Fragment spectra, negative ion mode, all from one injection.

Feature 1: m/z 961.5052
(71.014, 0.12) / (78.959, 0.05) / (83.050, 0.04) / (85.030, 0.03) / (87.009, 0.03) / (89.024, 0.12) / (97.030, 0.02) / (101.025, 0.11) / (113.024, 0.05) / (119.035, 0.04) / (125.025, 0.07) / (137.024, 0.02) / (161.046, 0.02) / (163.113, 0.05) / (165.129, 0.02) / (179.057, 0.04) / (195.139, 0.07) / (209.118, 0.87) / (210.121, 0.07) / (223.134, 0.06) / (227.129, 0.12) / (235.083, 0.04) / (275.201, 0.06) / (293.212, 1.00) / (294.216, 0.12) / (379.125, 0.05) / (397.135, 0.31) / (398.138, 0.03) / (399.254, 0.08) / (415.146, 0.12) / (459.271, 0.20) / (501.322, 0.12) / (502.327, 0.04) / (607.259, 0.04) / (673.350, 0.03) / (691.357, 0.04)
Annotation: Small ions: 163.113 C11H15O-, 125.025 C6H5O3-, 113.024 C5H5O3-, 101.025 C4H5O3-, 89.024 C3H5O3-, 71.014 C3H3O2-. CE 27.5.

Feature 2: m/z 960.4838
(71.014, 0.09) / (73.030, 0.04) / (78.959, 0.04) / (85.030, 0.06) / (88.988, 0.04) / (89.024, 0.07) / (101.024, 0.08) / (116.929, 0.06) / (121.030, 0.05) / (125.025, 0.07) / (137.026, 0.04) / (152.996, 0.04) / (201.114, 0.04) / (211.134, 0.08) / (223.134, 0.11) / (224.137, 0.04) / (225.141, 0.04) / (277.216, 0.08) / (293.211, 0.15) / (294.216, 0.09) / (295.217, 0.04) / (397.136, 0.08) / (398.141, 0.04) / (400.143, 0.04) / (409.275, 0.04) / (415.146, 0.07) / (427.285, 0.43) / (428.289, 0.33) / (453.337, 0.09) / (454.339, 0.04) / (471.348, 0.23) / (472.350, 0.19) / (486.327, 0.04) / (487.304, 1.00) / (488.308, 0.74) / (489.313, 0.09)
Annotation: Small ions: 125.025 C6H5O3-, 101.024 C4H5O3-, 89.024 C3H5O3-, 85.030 C4H5O2-, 71.014 C3H3O2-. CE 27.5.

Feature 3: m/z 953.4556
(71.014, 0.10) C3H3O2- / (83.050, 0.04) / (85.029, 0.04) C4H5O2- / (87.009, 0.04) C3H3O3- / (89.025, 0.13) C3H5O3- / (97.030, 0.05) C5H5O2- / (101.025, 0.09) C4H5O3- / (111.082, 0.05) C7H11O- / (113.024, 0.06) C5H5O3- / (116.929, 0.26) / (119.035, 0.04) C4H7O4- / (123.045, 0.04) / (125.025, 0.11) C6H5O3- / (161.046, 0.05) C6H9O5- / (179.056, 0.07) C6H11O6- / (197.119, 0.19) C11H17O3- / (209.118, 0.81) C12H17O3- / (210.122, 0.06) / (211.134, 0.04) / (227.129, 0.19) C12H19O4- / (289.070, 0.05) C9H18ClO8- / (291.196, 0.13) C18H27O3- / (309.207, 1.00) C18H29O4- / (310.211, 0.11) / (323.098, 0.04) / (397.135, 0.62) / (398.138, 0.06) / (415.146, 0.17) / (485.326, 0.24) / (486.330, 0.07) / (589.250, 0.04) C27H41O14- / (607.257, 0.13) / (689.339, 0.07) C33H53O15- / (707.349, 0.07) C33H55O16- / (899.468, 0.05) C45H71O18- / (953.455, 0.54) C45H74ClO19- precursor
Annotation: Best ion formula, uncertain: C45H74ClO19-. Estimated probability 0.59. CE 27.5.

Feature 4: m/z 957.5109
(69.034, 0.03) / (71.014, 0.18) C3H3O2- / (85.030, 0.04) C4H5O2- / (87.009, 0.04) C3H3O3- / (89.025, 0.16) C3H5O3- / (101.025, 0.13) C4H5O3- / (113.025, 0.07) C5H5O3- / (119.035, 0.03) / (125.025, 0.07) C6H5O3- / (167.108, 0.04) / (179.056, 0.05) C6H11O6- / (179.144, 0.03) / (195.139, 0.16) C12H19O2- / (205.123, 0.08) C13H17O2- / (209.119, 0.05) C12H17O3- / (223.134, 0.68) C13H19O3- / (224.137, 0.05) / (235.082, 0.04) / (275.201, 0.06) C18H27O2- / (277.217, 0.05) C18H29O2- / (293.212, 1.00) C18H29O3- / (294.216, 0.10) / (379.125, 0.04) C15H23O11- / (397.135, 0.40) C15H25O12- / (398.138, 0.04) / (415.146, 0.12) C15H27O13- / (467.317, 0.03) / (471.348, 0.07) C30H47O4- / (485.327, 0.21) C30H45O5- / (486.330, 0.03) / (487.305, 0.04) / (603.265, 0.08) C28H43O14- / (621.278, 0.17) C28H45O15- / (673.348, 0.04) / (691.356, 0.05) C33H55O15- / (897.486, 0.08) C46H73O17-
Annotation: Best ion formula, uncertain: C48H77O19-. Estimated probability 0.76. CE 27.5.

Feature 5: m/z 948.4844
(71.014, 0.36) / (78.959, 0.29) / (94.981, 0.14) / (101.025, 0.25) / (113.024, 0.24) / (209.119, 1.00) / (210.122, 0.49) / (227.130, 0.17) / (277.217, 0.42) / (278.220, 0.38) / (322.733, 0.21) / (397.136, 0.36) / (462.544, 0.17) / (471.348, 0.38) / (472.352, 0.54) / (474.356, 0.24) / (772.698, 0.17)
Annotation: Small ions: 113.024 C5H5O3-, 101.025 C4H5O3-, 71.014 C3H3O2-. Commonly read as 113.024 (hexuronic acid or hexose fragment), though other structures fit. CE 27.5.

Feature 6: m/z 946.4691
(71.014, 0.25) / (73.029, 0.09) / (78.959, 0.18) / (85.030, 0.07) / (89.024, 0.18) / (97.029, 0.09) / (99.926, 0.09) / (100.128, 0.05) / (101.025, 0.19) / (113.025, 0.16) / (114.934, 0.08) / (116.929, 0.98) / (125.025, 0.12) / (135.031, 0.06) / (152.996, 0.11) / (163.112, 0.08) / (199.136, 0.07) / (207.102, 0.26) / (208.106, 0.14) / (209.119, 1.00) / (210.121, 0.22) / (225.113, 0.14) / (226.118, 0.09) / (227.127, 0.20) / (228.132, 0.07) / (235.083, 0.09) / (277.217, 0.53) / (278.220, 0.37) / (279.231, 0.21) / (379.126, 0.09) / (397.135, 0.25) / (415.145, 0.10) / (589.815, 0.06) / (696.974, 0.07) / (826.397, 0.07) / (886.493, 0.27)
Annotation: Small ions: 135.031 C5H3N4O-, 125.025 C6H5O3-, 113.025 C5H5O3-, 101.025 C4H5O3-, 97.029 C5H5O2-, 89.024 C3H5O3-, 85.030 C4H5O2-, 73.029 C3H5O2-, 71.014 C3H3O2-. Commonly read as 113.025 (hexuronic acid or hexose fragment), 89.024 (lactate), though other structures fit. CE 27.5.

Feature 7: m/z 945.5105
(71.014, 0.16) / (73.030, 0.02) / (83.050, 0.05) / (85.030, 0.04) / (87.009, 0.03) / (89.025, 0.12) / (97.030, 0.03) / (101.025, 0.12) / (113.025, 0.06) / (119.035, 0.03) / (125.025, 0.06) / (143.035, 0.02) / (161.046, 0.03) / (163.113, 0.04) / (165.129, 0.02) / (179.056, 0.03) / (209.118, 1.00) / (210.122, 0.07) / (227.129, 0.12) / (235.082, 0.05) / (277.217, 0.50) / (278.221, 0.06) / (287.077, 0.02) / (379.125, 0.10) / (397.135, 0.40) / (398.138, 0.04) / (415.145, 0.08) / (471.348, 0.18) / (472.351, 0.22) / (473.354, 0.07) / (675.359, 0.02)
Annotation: Small ions: 125.025 C6H5O3-, 113.025 C5H5O3-, 101.025 C4H5O3-, 89.025 C3H5O3-, 71.014 C3H3O2-. CE 27.5.

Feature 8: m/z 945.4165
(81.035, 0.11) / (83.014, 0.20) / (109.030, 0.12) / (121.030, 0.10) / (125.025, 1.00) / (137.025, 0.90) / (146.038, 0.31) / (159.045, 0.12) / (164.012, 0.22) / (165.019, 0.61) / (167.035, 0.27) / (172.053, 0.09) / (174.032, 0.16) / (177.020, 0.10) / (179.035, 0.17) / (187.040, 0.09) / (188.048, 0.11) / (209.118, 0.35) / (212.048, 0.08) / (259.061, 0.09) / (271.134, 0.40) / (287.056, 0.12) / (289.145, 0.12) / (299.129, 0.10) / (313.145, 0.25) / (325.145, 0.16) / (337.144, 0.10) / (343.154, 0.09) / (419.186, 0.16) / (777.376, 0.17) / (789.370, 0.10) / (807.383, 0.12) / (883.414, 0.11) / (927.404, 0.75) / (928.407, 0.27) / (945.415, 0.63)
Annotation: Small ions: 125.025 C6H5O3-, 109.030 C6H5O2-, 83.014 C4H3O2-, 81.035 C5H5O-. CE 27.5.

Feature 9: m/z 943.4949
(71.014, 0.24) C3H3O2- / (72.993, 0.03) / (81.035, 0.04) / (83.050, 0.04) / (85.030, 0.06) C4H5O2- / (87.009, 0.05) C3H3O3- / (89.025, 0.16) C3H5O3- / (97.030, 0.10) C5H5O2- / (99.009, 0.03) / (101.025, 0.17) C4H5O3- / (109.066, 0.36) C7H9O- / (113.025, 0.10) C5H5O3- / (119.035, 0.04) / (125.025, 0.07) C6H5O3- / (135.082, 0.05) C9H11O- / (143.035, 0.03) / (161.045, 0.04) / (163.113, 0.21) C11H15O- / (179.056, 0.05) C6H11O6- / (181.123, 0.05) C11H17O2- / (207.103, 1.00) C12H15O3- / (208.106, 0.08) / (209.118, 0.04) C12H17O3- / (221.067, 0.04) / (225.113, 0.46) C12H17O4- / (235.082, 0.04) C9H15O7- / (277.217, 0.58) C18H29O2- / (278.221, 0.06) / (379.125, 0.09) C15H23O11- / (397.135, 0.45) C15H25O12- / (398.140, 0.04) / (415.146, 0.14) C15H27O13- / (605.245, 0.11) C27H41O15- / (623.257, 0.08) C27H43O16- / (883.473, 0.64) C45H71O17- / (884.475, 0.20)
Annotation: Best ion formula, uncertain: C47H75O19-. Estimated probability 0.81. CE 27.5.

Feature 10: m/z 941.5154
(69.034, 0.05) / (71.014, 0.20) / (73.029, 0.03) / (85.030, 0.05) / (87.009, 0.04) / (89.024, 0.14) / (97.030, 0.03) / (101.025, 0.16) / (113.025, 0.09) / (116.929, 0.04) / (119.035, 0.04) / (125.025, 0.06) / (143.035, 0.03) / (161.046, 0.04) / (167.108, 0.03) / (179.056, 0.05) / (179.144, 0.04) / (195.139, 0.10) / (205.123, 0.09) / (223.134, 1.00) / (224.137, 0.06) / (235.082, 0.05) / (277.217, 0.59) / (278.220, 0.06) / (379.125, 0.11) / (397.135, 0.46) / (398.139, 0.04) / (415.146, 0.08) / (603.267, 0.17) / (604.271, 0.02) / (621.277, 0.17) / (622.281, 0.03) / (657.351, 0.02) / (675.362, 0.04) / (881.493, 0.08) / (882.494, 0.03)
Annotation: Small ions: 125.025 C6H5O3-, 113.025 C5H5O3-, 101.025 C4H5O3-, 89.024 C3H5O3-, 71.014 C3H3O2-. CE 27.5.

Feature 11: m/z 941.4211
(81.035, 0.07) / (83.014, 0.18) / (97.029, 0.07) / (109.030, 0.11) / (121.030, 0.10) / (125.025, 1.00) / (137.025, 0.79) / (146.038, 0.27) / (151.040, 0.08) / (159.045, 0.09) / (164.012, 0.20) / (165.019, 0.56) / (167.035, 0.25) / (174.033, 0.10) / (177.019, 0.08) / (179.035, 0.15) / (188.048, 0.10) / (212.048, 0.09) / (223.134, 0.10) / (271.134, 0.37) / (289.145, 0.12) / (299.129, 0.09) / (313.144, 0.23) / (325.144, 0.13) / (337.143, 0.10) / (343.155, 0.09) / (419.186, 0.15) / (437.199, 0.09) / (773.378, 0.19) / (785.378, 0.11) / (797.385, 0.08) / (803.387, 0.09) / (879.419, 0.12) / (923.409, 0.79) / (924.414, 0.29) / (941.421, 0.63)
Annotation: Small ions: 125.025 C6H5O3-, 109.030 C6H5O2-, 97.029 C5H5O2-, 83.014 C4H3O2-, 81.035 C5H5O-. CE 27.5.

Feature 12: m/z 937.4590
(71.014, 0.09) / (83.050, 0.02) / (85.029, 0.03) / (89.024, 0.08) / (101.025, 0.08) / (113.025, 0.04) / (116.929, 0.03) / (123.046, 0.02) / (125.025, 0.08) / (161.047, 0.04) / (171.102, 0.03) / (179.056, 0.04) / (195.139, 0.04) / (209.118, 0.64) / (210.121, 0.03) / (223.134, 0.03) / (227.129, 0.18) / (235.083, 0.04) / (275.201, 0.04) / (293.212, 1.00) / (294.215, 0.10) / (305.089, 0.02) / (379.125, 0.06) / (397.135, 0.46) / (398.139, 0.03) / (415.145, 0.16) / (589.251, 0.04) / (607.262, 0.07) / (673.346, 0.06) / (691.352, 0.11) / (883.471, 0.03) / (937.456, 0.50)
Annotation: Small ions: 125.025 C6H5O3-, 101.025 C4H5O3-, 89.024 C3H5O3-, 71.014 C3H3O2-. CE 27.5.

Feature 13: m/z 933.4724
(71.014, 0.86) C3H3O2- / (73.030, 0.10) C3H5O2- / (83.050, 0.09) C5H7O- / (85.030, 0.14) C4H5O2- / (87.009, 0.12) C3H3O3- / (89.025, 0.31) C3H5O3- / (97.030, 0.16) C5H5O2- / (101.025, 0.31) C4H5O3- / (109.066, 0.10) C7H9O- / (113.025, 0.19) C5H5O3- / (119.035, 0.08) C4H7O4- / (125.025, 0.13) C6H5O3- / (125.097, 0.08) C8H13O- / (161.046, 0.08) C6H9O5- / (163.113, 0.18) C11H15O- / (165.129, 0.09) C11H17O- / (171.103, 0.56) C9H15O3- / (179.056, 0.10) C6H11O6- / (181.123, 0.07) C11H17O2- / (185.118, 0.08) C10H17O3- / (197.118, 0.14) C11H17O3- / (201.113, 0.36) C10H17O4- / (207.103, 0.30) C12H15O3- / (209.118, 0.86) C12H17O3- / (225.113, 0.58) C12H17O4- / (227.129, 0.15) C12H19O4- / (235.082, 0.11) C9H15O7- / (289.181, 0.21) C18H25O3- / (291.197, 0.43) C18H27O3- / (307.192, 0.16) C18H27O4- / (309.207, 1.00) C18H29O4- / (310.211, 0.10) / (397.135, 0.57) C15H25O12- / (415.146, 0.26) C15H27O13- / (623.257, 0.09) C27H43O16- / (915.463, 0.11) C45H71O19-
Annotation: Best ion formula, uncertain: C45H73O20-. Estimated probability 0.81. CE 27.5.

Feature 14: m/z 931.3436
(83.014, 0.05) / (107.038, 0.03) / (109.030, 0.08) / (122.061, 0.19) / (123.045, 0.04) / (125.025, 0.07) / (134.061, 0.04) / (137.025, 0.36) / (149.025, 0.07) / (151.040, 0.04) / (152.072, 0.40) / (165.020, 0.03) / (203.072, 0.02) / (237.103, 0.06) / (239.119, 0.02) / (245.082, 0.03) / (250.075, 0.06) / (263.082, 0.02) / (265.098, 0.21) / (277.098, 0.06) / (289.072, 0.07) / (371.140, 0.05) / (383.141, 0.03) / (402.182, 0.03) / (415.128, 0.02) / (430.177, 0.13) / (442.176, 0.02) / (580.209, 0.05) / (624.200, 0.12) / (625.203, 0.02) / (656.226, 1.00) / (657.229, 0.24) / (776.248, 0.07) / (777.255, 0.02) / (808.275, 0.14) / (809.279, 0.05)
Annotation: Small ions: 152.072 C8H10NO2-, 125.025 C6H5O3-, 122.061 C7H8NO-, 109.030 C6H5O2-, 83.014 C4H3O2-. CE 27.5.

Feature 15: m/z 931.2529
(109.030, 0.03) / (125.025, 0.05) C6H5O3- / (137.024, 0.03) / (151.004, 0.08) / (161.024, 0.02) / (163.004, 0.02) / (178.999, 0.04) / (227.035, 0.02) / (243.030, 0.05) C13H7O5- / (255.030, 0.17) / (271.024, 0.31) / (272.028, 0.04) / (300.027, 0.65) C15H8O7-• / (301.034, 0.31) / (302.038, 0.02) / (489.103, 1.00) C23H21O12- / (490.106, 0.17)
Annotation: Best ion formula, uncertain: C43H47O23-. Estimated probability 0.58. CE 27.5.
